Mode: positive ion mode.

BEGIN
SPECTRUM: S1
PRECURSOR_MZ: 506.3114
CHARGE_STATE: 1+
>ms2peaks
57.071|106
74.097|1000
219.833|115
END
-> Best ion formula, uncertain: C28H44NO7+. A better scan would help confirm this. Estimated probability 0.77. Observed at 8.0 min.

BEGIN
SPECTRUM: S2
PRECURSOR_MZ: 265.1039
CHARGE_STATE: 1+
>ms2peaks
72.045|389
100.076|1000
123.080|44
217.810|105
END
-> Fragments with one fitting formula: 100.076 C5H10NO+, 72.045 C3H6NO+. Tentative formulas, best first: C10H21N2O2S2+ (54% of fragment height). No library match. Observed at 8.0 min.

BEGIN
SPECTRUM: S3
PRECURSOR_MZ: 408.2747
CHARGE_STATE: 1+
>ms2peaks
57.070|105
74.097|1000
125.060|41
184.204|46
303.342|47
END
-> Best ion formula, uncertain: C23H38NO5+. A better scan would help confirm this. Estimated probability 0.77. Observed at 8.0 min.

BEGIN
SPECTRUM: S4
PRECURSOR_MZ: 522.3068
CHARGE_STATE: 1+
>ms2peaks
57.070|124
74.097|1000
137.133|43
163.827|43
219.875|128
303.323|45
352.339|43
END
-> Main product ions: 137.133 C10H17+, 74.097 C4H12N+, 57.070 C4H9+. Best ion formula, uncertain: C28H44NO8+. Estimated probability 0.53. Observed at 8.0 min.

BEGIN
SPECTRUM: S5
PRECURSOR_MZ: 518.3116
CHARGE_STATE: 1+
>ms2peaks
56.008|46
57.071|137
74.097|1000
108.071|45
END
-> Main product ions: 74.097 C4H12N+, 57.071 C4H9+. Best ion formula, uncertain: C29H44NO7+. Estimated probability 0.51. Observed at 8.0 min.
Ranked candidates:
  CC(C)CNC(=O)CCC(=O)OCC(=O)C1(O)CCC2C3CCC4=CC(=O)CCC4(C)C3C(O)CC21C as [M+H]+: 0.15
  CC1C(=O)OC(=O)C1C1C2CCC(C2)C1C(CC1C(C)C2CC1C1COC(=O)C21)C(=O)OC(C)(C)C as [M+NH4]+: 0.03
  other: 0.82

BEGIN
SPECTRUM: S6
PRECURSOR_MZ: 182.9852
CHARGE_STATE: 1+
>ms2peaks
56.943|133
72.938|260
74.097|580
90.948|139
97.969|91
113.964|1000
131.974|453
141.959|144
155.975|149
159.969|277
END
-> Reads as inorganic or metal-containing ion. Estimated probability 0.80. Observed at 8.1 min.

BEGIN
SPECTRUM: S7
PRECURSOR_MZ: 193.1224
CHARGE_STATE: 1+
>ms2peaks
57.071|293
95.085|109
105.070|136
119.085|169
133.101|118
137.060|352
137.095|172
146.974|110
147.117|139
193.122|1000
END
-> Losses from the precursor: CH2O2 to 147.117, C4H8 to 137.060, C2H4O2 to 133.101. Fragments: 147.117 C11H15+, 137.060 C8H9O2+, 133.101 C10H13+, 119.085 C9H11+, 105.070 C8H9+, 57.071 C4H9+. C12H17O2+; most likely C12H16O2 as [M+H]+. No structure assigned. Estimated probability 0.73. Observed at 8.1 min.

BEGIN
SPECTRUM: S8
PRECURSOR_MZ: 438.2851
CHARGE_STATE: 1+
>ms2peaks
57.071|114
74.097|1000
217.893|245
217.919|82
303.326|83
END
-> Best ion formula, uncertain: C24H40NO6+. A better scan would help confirm this. Estimated probability 0.84. Observed at 8.1 min.

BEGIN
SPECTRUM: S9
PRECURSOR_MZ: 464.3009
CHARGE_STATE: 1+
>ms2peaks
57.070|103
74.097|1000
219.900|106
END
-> Best ion formula, uncertain: C26H42NO6+. Estimated probability 0.52. Observed at 8.1 min.

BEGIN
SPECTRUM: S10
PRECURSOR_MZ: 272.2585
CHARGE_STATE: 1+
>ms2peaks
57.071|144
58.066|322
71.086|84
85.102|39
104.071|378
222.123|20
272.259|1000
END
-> Peaks explained: 104.071 C4H10NO2+, 58.066 C3H8N+, 57.071 C4H9+. Likely 2-(Dodecyldimethylammonio)acetate, CCCCCCCCCCCC[N+](C)(C)CC(=O)[O-] or a close isomer (C16H33NO2, [M+H]+). Class: Carboxylic acids and derivatives. Estimated probability 0.82. Observed at 8.1 min.
Ranked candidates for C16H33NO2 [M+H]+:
  2-(Dodecyldimethylammonio)acetate, CCCCCCCCCCCC[N+](C)(C)CC(=O)[O-]: 0.82
  other: 0.18

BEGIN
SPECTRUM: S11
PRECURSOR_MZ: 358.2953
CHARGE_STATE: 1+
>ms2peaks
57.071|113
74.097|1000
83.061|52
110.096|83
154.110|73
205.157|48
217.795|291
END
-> Peaks explained: 110.096 C7H12N+, 74.097 C4H12N+, 57.071 C4H9+. Best ion formula, uncertain: C20H40NO4+. Estimated probability 0.69. Observed at 8.1 min.

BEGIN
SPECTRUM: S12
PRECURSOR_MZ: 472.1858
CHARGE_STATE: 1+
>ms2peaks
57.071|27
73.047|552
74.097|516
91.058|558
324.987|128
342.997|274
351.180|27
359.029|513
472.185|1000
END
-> Reads as metal adduct ion. Estimated probability 0.95. Observed at 8.1 min.

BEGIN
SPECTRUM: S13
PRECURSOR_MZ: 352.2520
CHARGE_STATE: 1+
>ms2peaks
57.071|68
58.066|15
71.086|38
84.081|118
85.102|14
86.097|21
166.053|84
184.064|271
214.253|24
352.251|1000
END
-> Peaks explained: 184.064 C5H14NO4S+, 84.081 C5H10N+. The ion is C17H38NO4S+. Estimated probability 0.99. Observed at 8.1 min.
Ranked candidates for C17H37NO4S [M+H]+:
  dodecyl-(2-hydroxy-3-sulfopropyl)-dimethylazanium, CCCCCCCCCCCC[N+](C)(C)CC(O)CS(=O)(=O)[O-]: 0.30
  other: 0.70

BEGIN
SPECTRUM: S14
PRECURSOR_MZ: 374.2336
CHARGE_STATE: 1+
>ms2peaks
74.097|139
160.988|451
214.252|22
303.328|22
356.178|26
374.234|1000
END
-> Peaks explained: 160.988 C3H6NaO4S+, 74.097 C4H12N+. [M+Na]+ of C17H37NO4S; a weak lead is dodecyl-(2-hydroxy-3-sulfopropyl)-dimethylazanium, CCCCCCCCCCCC[N+](C)(C)CC(O)CS(=O)(=O)[O-] or something close to it. Estimated probability 0.67. Observed at 8.1 min.
Ranked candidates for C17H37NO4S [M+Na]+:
  dodecyl-(2-hydroxy-3-sulfopropyl)-dimethylazanium, CCCCCCCCCCCC[N+](C)(C)CC(O)CS(=O)(=O)[O-]: 0.67
  other: 0.33

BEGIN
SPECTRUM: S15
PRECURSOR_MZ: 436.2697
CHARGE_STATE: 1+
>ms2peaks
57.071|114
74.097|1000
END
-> Best ion formula, uncertain: C24H38NO6+. Another ion of the same compound would help confirm this. Estimated probability 0.60. Observed at 8.1 min.

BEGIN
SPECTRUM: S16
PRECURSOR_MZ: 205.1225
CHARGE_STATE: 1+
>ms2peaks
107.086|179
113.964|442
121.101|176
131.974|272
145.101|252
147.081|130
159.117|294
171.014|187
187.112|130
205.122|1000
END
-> Losses from the precursor: H2O to 187.112, CH2O2 to 159.117, C2H4O2 to 145.101. Peaks explained: 159.117 C12H15+, 145.101 C11H13+, 121.101 C9H13+, 107.086 C8H11+. The ion is C13H17O2+. Estimated probability 1.00. Observed at 8.1 min.

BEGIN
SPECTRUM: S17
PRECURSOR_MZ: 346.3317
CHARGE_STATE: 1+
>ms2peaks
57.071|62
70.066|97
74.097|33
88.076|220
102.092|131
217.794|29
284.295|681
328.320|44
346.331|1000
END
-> Peaks explained: 284.295 C18H38NO+, 88.076 C4H10NO+. [M+H]+ of C20H43NO3; a weak lead is 2-[2-(2-hydroxyethoxy)ethyl-tetradecylamino]ethanol, CCCCCCCCCCCCCCN(CCO)CCOCCO or something close to it. Estimated probability 0.53. Observed at 8.2 min.
Ranked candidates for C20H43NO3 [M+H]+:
  2-[2-(2-hydroxyethoxy)ethyl-tetradecylamino]ethanol, CCCCCCCCCCCCCCN(CCO)CCOCCO: 0.53
  other: 0.47

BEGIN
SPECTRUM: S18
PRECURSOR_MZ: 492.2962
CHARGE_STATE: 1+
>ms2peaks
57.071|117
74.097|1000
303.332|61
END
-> Fragments with one fitting formula: 74.097 C4H12N+, 57.071 C4H9+. Tentative formulas, best first: C27H42NO7+ (58% of fragment height). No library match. Observed at 8.2 min.

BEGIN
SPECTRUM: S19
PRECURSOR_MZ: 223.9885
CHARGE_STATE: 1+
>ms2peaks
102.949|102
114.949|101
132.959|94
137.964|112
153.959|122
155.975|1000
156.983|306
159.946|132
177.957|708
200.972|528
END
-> Reads as inorganic or metal-containing ion. Estimated probability 0.80. Observed at 8.2 min.

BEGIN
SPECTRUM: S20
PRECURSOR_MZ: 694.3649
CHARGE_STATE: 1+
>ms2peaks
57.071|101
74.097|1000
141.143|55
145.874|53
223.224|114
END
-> Fragments with one fitting formula: 74.097 C4H12N+. Tentative formulas, best first: C32H56NO15+ (47% of fragment height). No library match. Observed at 8.2 min.

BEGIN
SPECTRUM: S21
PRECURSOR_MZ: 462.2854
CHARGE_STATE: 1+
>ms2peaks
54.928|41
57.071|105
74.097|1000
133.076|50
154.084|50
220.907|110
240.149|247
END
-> Best ion formula, uncertain: C26H40NO6+. A better scan would help confirm this. Estimated probability 0.73. Observed at 8.2 min.

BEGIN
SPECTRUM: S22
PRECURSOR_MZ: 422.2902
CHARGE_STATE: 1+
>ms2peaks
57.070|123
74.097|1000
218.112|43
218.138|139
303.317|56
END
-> Best ion formula, uncertain: C24H40NO5+. A better scan would help confirm this. Estimated probability 0.75. Observed at 8.3 min.

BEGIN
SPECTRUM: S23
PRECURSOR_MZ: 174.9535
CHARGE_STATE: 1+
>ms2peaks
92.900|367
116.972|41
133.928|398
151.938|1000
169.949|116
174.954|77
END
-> Reads as inorganic or metal-containing ion. Estimated probability 0.80. Observed at 8.3 min.

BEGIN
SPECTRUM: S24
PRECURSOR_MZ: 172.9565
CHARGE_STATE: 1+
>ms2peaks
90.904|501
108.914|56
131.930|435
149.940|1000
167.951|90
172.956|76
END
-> Reads as inorganic or metal-containing ion. Estimated probability 0.80. Observed at 8.3 min.

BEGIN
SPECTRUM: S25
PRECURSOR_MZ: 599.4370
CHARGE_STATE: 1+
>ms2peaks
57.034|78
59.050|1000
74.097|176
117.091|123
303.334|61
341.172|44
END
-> Assigned ions: 117.091 C6H13O2+, 59.050 C3H7O+. Likely PPG (10), CC(O)COC(C)COC(C)COC(C)COC(C)COC(C)COC(C)COC(C)COC(C)COC(C)CO or a close isomer (C30H62O11, [M+H]+). Estimated probability 0.85. Observed at 8.3 min.
Ranked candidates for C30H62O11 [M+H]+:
  PPG (10), CC(O)COC(C)COC(C)COC(C)COC(C)COC(C)COC(C)COC(C)COC(C)COC(C)CO: 0.45
  CC(O)COC(C)COC(C)COC(C)COC(C)COCC(C)OCC(C)OCC(C)OCC(C)OCC(C)O: 0.11
  other: 0.44

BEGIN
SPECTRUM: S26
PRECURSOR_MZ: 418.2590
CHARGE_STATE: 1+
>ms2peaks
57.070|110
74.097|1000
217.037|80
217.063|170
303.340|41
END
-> Fragments with one fitting formula: 74.097 C4H12N+, 57.070 C4H9+. No confident formula. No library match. Observed at 8.3 min.

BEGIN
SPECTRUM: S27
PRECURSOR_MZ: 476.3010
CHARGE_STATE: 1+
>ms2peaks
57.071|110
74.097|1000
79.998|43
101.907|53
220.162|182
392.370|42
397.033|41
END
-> Peaks explained: 74.097 C4H12N+, 57.071 C4H9+. Best ion formula, uncertain: C27H42NO6+. Estimated probability 0.81. Observed at 8.3 min.
Ranked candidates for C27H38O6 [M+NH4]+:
  prednisolone tebutate, CC(C)(C)CC(=O)OCC(=O)C1(O)CCC2C3CCC4=CC(=O)C=CC4(C)C3C(O)CC21C: 0.12
  other: 0.88

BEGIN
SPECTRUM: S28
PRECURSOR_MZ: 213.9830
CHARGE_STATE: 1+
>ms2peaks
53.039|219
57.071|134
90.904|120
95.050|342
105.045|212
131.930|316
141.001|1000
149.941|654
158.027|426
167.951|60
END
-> Reads as inorganic or metal-containing ion. A better scan would help confirm this. Estimated probability 0.78. Observed at 8.4 min.

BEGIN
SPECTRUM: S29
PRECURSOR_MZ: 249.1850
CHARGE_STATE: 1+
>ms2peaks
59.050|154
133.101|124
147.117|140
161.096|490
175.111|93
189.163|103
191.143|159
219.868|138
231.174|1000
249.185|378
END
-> Losses from the precursor: H2O to 231.174. Assigned ions: 231.174 C16H23O+, 161.096 C11H13O+. C16H25O2+; most likely C16H24O2 as [M+H]+. No structure assigned. Estimated probability 0.81. Observed at 8.4 min.

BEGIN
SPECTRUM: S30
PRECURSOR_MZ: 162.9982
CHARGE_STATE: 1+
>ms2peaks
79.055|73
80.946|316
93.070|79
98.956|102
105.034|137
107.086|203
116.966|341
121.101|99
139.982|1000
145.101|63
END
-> Reads as inorganic or metal-containing ion. A better scan would help confirm this. Estimated probability 0.78. Observed at 8.4 min.

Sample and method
Source given for the study: environmental samples
MS platform: Q Exactive
Study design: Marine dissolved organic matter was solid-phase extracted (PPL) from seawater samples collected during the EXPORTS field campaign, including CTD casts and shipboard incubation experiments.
Run details: material: seawater dissolved organic matter (PPL extract); depth: 50m; setting: shipboard incubation experiment; method: LC-MS/MS positive mode, Q Exactive
Data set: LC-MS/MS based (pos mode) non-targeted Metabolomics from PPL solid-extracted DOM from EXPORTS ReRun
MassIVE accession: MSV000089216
